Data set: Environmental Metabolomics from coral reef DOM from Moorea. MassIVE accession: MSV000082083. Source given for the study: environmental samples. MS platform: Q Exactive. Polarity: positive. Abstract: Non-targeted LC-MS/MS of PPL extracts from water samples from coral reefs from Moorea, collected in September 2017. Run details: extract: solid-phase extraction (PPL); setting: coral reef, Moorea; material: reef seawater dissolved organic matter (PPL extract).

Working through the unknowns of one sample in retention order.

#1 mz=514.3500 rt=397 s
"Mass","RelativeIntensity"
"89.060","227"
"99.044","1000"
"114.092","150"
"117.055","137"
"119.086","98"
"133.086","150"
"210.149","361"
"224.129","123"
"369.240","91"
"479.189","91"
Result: Low-mass fragments fit 133.086 C6H13O3+, 119.086 C9H11+, 117.055 C5H9O3+, 114.092 C6H12NO+, 99.044 C5H7O2+, 89.060 C4H9O2+. No formula scored well. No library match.

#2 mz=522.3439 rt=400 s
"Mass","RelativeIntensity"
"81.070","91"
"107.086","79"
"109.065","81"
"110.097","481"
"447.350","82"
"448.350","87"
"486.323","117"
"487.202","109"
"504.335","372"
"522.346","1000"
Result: Low-mass fragments fit 110.097 C7H12N+, 109.065 C7H9O+, 107.086 C8H11+, 81.070 C6H9+. No formula scored well. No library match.

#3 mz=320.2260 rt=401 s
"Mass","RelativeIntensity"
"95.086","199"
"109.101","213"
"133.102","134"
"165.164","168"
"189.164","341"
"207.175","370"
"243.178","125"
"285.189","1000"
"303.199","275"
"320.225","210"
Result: Low-mass fragments fit 109.101 C8H13+, 95.086 C7H11+. No formula scored well. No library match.

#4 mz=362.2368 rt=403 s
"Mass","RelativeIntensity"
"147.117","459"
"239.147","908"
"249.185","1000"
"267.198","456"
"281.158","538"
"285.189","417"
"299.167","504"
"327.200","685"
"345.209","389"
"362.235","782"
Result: Low-mass fragments fit 147.117 C11H15+. No formula scored well. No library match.

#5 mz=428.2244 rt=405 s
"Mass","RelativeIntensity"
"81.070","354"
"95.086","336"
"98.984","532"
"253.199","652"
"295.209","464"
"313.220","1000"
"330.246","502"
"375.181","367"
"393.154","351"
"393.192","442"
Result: Low-mass fragments fit 95.086 C7H11+, 81.070 C6H9+. No formula scored well. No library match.

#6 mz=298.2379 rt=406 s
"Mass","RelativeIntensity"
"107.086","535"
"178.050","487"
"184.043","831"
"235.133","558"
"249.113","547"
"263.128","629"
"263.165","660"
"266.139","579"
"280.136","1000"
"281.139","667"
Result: Low-mass fragments fit 107.086 C8H11+. No formula scored well. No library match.

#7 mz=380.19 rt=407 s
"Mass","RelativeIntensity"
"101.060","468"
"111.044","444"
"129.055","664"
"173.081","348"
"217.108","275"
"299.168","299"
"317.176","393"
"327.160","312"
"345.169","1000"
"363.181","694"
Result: Low-mass fragments fit 173.081 C8H13O4+, 129.055 C6H9O3+, 111.044 C6H7O2+, 101.060 C5H9O2+. No formula scored well. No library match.

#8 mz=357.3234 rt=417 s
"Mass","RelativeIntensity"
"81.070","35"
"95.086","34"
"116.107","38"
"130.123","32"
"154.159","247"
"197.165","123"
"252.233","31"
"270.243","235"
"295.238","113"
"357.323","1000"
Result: Low-mass fragments fit 154.159 C10H20N+, 130.123 C7H16NO+, 116.107 C6H14NO+, 95.086 C7H11+, 81.070 C6H9+. No formula scored well. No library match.

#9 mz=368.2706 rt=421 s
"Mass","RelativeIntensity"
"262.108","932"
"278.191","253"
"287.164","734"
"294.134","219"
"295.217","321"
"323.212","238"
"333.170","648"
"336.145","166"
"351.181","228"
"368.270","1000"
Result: No formula scored well. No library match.

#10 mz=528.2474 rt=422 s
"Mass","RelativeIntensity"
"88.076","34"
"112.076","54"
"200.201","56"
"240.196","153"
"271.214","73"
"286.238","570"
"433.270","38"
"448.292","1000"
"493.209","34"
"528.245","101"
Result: Low-mass fragments fit 112.076 C6H10NO+. No formula scored well. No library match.

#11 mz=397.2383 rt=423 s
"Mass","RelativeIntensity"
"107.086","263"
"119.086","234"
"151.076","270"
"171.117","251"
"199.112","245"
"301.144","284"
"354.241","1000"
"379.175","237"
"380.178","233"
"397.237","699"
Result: Low-mass fragments fit 171.117 C13H15+, 151.076 C9H11O2+, 119.086 C9H11+, 107.086 C8H11+. No formula scored well. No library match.

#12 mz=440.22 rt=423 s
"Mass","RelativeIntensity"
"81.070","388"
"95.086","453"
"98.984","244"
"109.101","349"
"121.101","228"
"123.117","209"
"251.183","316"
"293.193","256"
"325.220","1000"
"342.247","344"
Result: Low-mass fragments fit 123.117 C9H15+, 121.101 C9H13+, 109.101 C8H13+, 95.086 C7H11+, 81.070 C6H9+. No formula scored well. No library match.

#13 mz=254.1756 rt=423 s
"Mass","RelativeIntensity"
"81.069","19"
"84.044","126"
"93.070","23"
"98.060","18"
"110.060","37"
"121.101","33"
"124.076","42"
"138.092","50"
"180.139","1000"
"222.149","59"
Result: Low-mass fragments fit 138.092 C8H12NO+. No formula scored well. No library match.

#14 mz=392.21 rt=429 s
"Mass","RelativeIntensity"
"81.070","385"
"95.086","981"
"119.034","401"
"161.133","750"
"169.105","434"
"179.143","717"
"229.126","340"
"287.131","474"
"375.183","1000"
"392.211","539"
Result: Low-mass fragments fit 161.133 C12H17+, 119.034 C4H7O4+, 95.086 C7H11+, 81.070 C6H9+. No formula scored well. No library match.

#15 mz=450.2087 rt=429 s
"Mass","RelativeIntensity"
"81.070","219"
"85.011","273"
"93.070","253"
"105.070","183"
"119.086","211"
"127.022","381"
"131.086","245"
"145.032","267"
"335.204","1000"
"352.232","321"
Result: Low-mass fragments fit 131.086 C10H11+, 119.086 C9H11+, 105.070 C8H9+, 93.070 C7H9+, 81.070 C6H9+. No formula scored well. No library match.

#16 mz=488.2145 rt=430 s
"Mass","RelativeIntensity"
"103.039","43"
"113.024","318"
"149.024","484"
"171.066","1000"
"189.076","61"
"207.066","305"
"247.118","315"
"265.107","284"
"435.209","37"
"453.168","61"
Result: Low-mass fragments fit 171.066 C8H11O4+, 113.024 C5H5O3+. No formula scored well. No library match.

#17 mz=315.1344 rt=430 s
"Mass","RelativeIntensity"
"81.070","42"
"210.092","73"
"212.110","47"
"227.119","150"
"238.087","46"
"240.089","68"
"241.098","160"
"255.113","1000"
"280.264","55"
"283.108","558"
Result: No formula scored well. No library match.

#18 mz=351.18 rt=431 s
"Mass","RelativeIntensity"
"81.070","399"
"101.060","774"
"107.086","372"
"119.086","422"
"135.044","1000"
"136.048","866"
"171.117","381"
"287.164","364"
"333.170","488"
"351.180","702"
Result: Low-mass fragments fit 171.117 C13H15+, 119.086 C9H11+, 107.086 C8H11+, 101.060 C5H9O2+, 81.070 C6H9+. No formula scored well. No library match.

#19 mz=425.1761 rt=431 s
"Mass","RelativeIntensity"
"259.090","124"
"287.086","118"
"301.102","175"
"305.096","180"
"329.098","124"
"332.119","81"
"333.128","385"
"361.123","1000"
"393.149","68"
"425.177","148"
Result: No formula scored well. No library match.

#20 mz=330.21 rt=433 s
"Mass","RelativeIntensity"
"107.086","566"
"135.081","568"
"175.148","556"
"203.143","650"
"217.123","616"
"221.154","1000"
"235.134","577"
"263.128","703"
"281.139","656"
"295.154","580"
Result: Low-mass fragments fit 107.086 C8H11+. No formula scored well. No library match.

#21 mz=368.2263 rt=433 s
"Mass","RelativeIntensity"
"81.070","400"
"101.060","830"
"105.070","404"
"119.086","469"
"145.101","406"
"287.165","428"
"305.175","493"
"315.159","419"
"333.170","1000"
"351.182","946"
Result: Low-mass fragments fit 145.101 C11H13+, 119.086 C9H11+, 105.070 C8H9+, 101.060 C5H9O2+, 81.070 C6H9+. No formula scored well. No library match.

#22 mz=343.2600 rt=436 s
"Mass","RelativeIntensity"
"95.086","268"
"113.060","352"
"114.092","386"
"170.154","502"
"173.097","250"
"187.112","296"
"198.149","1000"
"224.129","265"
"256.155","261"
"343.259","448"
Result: Low-mass fragments fit 170.154 C10H20NO+, 114.092 C6H12NO+, 113.060 C6H9O2+, 95.086 C7H11+. No formula scored well. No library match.

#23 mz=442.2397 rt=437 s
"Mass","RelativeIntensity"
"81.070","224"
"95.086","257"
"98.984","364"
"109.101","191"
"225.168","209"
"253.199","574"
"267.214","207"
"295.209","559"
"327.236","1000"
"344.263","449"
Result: Low-mass fragments fit 109.101 C8H13+, 95.086 C7H11+, 81.070 C6H9+. No formula scored well. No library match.

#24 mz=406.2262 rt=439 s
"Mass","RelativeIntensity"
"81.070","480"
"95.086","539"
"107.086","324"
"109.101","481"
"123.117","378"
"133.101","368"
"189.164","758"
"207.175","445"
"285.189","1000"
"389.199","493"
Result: Low-mass fragments fit 133.101 C10H13+, 123.117 C9H15+, 109.101 C8H13+, 107.086 C8H11+, 95.086 C7H11+, 81.070 C6H9+. No formula scored well. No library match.

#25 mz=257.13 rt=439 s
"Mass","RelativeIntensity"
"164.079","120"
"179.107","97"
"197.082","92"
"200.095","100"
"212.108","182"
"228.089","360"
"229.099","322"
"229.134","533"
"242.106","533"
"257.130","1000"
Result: No formula scored well. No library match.

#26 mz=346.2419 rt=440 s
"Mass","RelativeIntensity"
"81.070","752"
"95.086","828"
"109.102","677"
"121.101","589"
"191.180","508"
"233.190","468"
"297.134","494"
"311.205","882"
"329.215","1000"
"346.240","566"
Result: Low-mass fragments fit 121.101 C9H13+, 109.102 C8H13+, 95.086 C7H11+, 81.070 C6H9+. No formula scored well. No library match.

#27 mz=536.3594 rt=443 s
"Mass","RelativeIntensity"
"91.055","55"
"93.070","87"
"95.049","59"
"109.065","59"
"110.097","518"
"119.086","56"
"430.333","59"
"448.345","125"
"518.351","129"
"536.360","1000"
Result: Low-mass fragments fit 119.086 C9H11+, 110.097 C7H12N+, 109.065 C7H9O+, 95.049 C6H7O+, 93.070 C7H9+, 91.055 C7H7+. No formula scored well. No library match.

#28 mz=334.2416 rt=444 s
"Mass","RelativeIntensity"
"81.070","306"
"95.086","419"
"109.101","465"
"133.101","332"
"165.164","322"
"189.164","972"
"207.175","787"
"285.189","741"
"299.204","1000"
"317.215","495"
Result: Low-mass fragments fit 133.101 C10H13+, 109.101 C8H13+, 95.086 C7H11+, 81.070 C6H9+. No formula scored well. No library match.

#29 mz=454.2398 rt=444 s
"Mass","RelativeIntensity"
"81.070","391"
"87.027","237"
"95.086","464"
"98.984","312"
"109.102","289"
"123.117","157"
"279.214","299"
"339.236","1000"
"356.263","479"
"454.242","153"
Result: Low-mass fragments fit 123.117 C9H15+, 109.102 C8H13+, 95.086 C7H11+, 81.070 C6H9+. No formula scored well. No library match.

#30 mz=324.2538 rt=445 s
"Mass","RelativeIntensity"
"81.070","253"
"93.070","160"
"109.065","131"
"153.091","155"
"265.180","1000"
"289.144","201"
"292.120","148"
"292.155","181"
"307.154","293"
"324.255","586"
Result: Low-mass fragments fit 153.091 C9H13O2+, 109.065 C7H9O+, 93.070 C7H9+, 81.070 C6H9+. No formula scored well. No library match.

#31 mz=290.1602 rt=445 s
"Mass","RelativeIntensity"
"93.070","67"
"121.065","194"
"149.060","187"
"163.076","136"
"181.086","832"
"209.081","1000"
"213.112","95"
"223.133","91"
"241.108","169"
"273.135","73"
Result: Low-mass fragments fit 93.070 C7H9+. No formula scored well. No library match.

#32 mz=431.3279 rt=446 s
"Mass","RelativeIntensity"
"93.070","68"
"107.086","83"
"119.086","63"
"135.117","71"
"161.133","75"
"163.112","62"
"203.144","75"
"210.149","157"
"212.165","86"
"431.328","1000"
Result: Low-mass fragments fit 163.112 C11H15O+, 161.133 C12H17+, 135.117 C10H15+, 119.086 C9H11+, 107.086 C8H11+, 93.070 C7H9+. No formula scored well. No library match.

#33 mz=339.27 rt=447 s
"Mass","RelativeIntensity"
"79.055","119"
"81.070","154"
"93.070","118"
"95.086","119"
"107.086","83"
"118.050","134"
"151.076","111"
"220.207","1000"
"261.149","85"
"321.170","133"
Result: Low-mass fragments fit 118.050 C4H8NO3+, 107.086 C8H11+, 95.086 C7H11+, 93.070 C7H9+, 81.070 C6H9+, 79.055 C6H7+. No formula scored well. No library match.

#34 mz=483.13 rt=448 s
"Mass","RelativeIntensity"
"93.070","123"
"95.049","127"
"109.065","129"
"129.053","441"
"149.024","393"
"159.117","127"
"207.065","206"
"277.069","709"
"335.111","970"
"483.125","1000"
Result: Low-mass fragments fit 159.117 C12H15+, 109.065 C7H9O+, 95.049 C6H7O+, 93.070 C7H9+. No formula scored well. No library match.
